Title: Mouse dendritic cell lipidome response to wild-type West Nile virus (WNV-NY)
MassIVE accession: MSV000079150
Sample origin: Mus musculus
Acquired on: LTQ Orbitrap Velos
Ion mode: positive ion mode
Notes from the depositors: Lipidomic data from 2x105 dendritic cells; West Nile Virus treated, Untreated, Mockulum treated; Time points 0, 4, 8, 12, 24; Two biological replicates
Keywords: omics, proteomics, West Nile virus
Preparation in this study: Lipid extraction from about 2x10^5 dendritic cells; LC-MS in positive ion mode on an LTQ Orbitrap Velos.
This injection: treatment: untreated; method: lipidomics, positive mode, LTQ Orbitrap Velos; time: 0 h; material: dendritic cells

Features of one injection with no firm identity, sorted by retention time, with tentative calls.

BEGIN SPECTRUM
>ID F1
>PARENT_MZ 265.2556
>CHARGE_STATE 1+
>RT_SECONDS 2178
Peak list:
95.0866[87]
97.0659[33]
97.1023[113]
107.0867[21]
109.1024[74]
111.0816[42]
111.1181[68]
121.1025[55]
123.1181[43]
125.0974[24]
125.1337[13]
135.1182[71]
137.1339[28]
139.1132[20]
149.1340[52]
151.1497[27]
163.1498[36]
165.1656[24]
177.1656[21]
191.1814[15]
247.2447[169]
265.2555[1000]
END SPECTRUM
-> The ion is C18H33O+. Likely class: Fatty Acyls.
Annotated peaks: 95.0866: C7H11+ (C11H22O lost) | 97.0659: C6H9O+ (C12H24 lost) | 97.1023: C7H13+ (C11H20O lost) | 107.0867: C8H11+ (C10H22O lost) | 109.1024: C8H13+ (C10H20O lost) | 111.0816: C7H11O+ (C11H22 lost) | 111.1181: C8H15+ (C10H18O lost) | 121.1025: C9H13+ (C9H20O lost) | 123.1181: C9H15+ (C9H18O lost) | 125.0974: C8H13O+ (C10H20 lost) | 125.1337: C9H17+ (C9H16O lost) | 135.1182: C10H15+ (C8H18O lost) | 137.1339: C10H17+ (C8H16O lost) | 139.1132: C9H15O+ (C9H18 lost) | 149.1340: C11H17+ (C7H16O lost) | 151.1497: C11H19+ (C7H14O lost) | 163.1498: C12H19+ (C6H14O lost) | 165.1656: C12H21+ (C6H12O lost) | 177.1656: C13H21+ (C5H12O lost) | 191.1814: C14H23+ (C4H10O lost) | 247.2447: C18H31+ (H2O lost) | 265.2555: C18H33O+ precursor

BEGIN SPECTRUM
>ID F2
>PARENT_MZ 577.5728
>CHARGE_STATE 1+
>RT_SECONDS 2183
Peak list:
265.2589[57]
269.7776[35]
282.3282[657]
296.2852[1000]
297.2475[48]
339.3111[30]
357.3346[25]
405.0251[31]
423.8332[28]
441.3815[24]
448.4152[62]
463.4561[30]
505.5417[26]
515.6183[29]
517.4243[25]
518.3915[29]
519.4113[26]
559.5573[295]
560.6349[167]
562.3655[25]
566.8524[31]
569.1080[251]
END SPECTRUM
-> Candidate ion formulas, none certain: C37H73N2O2+ 0.16. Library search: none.

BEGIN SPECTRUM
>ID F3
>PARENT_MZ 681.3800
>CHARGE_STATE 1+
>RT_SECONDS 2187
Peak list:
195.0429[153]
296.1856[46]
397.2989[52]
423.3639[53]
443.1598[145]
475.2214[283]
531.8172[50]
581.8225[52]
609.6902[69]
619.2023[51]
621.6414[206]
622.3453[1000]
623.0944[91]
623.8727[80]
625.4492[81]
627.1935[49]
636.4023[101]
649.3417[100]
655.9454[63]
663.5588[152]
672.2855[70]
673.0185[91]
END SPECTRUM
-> No formula scored well. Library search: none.

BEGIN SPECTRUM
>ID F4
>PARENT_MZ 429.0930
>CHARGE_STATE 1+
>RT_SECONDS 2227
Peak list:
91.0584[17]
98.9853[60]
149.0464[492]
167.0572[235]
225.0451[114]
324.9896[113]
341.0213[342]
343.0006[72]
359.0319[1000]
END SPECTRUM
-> Likely siloxane background ion.

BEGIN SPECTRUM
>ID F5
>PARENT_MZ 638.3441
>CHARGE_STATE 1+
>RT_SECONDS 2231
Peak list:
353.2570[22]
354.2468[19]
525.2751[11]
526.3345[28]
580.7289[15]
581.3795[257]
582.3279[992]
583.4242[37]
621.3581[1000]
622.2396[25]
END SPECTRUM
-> Ion formula probably C33H54NO7P2+. This ion alone may not settle the call. Some main peaks are unassigned, so the spectrum may be mixed.

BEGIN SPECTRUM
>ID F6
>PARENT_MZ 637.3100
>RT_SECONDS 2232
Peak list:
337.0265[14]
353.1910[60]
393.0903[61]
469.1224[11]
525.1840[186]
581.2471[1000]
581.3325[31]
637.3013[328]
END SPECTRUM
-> Mass differences fit C4H8 to 581.2471. Candidate ion formulas, none certain: C33H51O8P2+ 0.10. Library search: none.

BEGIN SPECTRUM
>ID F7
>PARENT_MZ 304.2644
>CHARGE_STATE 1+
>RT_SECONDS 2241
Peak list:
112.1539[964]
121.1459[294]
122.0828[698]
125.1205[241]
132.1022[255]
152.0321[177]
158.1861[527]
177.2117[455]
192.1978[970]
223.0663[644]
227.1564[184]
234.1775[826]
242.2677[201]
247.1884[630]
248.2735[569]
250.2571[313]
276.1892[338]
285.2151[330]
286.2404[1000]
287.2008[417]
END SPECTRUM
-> The ion is C18H35NNaO+. This ion alone may not settle the call. Some main peaks are unassigned, so the spectrum may be mixed.

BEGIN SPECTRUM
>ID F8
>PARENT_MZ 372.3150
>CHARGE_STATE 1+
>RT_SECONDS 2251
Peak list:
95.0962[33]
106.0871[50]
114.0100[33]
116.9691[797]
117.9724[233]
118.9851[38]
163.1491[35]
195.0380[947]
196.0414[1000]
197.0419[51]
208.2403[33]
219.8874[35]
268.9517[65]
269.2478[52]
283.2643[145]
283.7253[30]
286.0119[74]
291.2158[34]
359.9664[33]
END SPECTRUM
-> Ion formula probably C21H42NO4+. A better scan would help confirm this. Some main peaks are unassigned, so the spectrum may be mixed.

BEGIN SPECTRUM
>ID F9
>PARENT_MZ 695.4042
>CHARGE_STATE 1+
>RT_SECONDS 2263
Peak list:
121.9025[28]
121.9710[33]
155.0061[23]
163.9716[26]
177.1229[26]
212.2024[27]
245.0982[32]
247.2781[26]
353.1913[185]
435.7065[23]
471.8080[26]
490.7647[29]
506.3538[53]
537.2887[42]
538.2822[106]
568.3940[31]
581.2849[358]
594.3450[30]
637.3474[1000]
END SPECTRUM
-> No formula scored well. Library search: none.

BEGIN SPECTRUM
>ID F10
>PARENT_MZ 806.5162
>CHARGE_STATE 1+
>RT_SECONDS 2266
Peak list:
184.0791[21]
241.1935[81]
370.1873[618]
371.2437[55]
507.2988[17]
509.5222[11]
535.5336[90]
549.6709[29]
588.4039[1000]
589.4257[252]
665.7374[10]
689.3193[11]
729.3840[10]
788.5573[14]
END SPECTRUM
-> Likely formula C48H69N3O6 ([M+Na]+, ion C48H69N3NaO6+). Likely class: Benzene and substituted derivatives. A better scan would help confirm this.
Candidates for C48H69N3O6 [M+Na]+, with the chance of each: Irganox 3114, CC(C)(C)c1cc(Cn2c(=O)n(Cc3cc(C(C)(C)C)c(O)c(C(C)(C)C)c3)c(=O)n(Cc3cc(C(C)(C)C)c(O)c(C(C)(C)C)c3)c2=O)cc(C(C)(C)C)c1O 0.30 | none of these 0.70
Annotated peaks: 370.1873: C25H24NO2+

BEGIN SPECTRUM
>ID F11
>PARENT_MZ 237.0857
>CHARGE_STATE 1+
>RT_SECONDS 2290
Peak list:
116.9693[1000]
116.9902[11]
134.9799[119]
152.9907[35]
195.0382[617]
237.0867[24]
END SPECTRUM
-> Likely calcium adduct ion: CaC8H21O3S+.

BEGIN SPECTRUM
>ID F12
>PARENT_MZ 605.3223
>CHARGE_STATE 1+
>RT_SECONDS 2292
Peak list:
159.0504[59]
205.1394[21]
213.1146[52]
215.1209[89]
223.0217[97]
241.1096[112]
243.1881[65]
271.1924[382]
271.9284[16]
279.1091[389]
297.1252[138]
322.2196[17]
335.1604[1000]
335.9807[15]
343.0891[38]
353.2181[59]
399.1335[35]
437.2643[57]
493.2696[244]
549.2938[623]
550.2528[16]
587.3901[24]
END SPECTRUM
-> Likely formula C33H50O6P2 ([M+H]+, ion C33H51O6P2+). A better scan would help confirm this.
Candidates for C33H50O6P2 [M+H]+, with the chance of each: Bis (2,4-di-tert-butylphenyl) pentaerythritol diphosphite, CC(C)(C)c1ccc(OP2OCC3(CO2)COP(Oc2ccc(C(C)(C)C)cc2C(C)(C)C)OC3)c(C(C)(C)C)c1 0.37 | CC(C)Cc1ccc(OP2OCC3(COP(Oc4ccc(C(C)(C)C)cc4CC(C)C)OC3)CO2)c(C(C)(C)C)c1 0.04 | CC(C)(C)c1cccc(C(C)(C)C)c1OP1OCC2(CO1)COP(Oc1c(C(C)(C)C)cccc1C(C)(C)C)OC2 0.03 | none of these 0.56
Annotated peaks: 493.2696: C27H43O4P2+ (C6H8O2 lost) | 549.2938: C30H47O5P2+ (C3H4O lost)

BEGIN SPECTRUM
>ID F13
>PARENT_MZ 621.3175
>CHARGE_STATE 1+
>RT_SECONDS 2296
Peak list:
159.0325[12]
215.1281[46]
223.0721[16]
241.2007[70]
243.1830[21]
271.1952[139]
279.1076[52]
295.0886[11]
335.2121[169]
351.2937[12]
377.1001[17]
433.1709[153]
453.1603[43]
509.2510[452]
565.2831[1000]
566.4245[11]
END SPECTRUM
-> The ion is C33H51O7P2+. A better scan would help confirm this.

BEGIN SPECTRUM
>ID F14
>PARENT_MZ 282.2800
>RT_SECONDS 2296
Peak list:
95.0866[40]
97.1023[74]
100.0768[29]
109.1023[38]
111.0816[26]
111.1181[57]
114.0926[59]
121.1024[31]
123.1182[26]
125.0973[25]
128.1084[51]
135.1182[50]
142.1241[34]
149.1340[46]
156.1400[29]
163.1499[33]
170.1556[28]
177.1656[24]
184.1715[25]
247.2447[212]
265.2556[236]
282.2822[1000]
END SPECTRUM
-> A weak lead: FA 18:1 amide, C18H35NO, [M+H]+.
Annotated peaks: 95.0866: C7H11+ (C11H25NO lost) | 97.1023: C7H13+ (C11H23NO lost) | 100.0768: C5H10NO+ (C13H26 lost) | 109.1023: C8H13+ (C10H23NO lost) | 111.0816: C7H11O+ (C11H25N lost) | 111.1181: C8H15+ (C10H21NO lost) | 114.0926: C6H12NO+ (C12H24 lost) | 121.1024: C9H13+ (C9H23NO lost) | 123.1182: C9H15+ (C9H21NO lost) | 125.0973: C8H13O+ (C10H23N lost) | 128.1084: C7H14NO+ (C11H22 lost) | 135.1182: C10H15+ (C8H21NO lost) | 142.1241: C8H16NO+ (C10H20 lost) | 149.1340: C11H17+ (C7H19NO lost) | 156.1400: C9H18NO+ (C9H18 lost) | 170.1556: C10H20NO+ (C8H16 lost) | 184.1715: C11H22NO+ (C7H14 lost) | 247.2447: C18H31+ (H2O + NH3 lost) | 265.2556: C18H33O+ (NH3 lost) | 282.2822: C18H36NO+ precursor

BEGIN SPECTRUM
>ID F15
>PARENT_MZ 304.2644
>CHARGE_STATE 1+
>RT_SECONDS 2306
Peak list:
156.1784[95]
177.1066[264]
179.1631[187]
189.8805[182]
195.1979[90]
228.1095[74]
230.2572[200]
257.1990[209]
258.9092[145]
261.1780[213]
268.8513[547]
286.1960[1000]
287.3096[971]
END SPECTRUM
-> The ion is C18H35NNaO+. This ion alone may not settle the call. Some main peaks are unassigned, so the spectrum may be mixed.
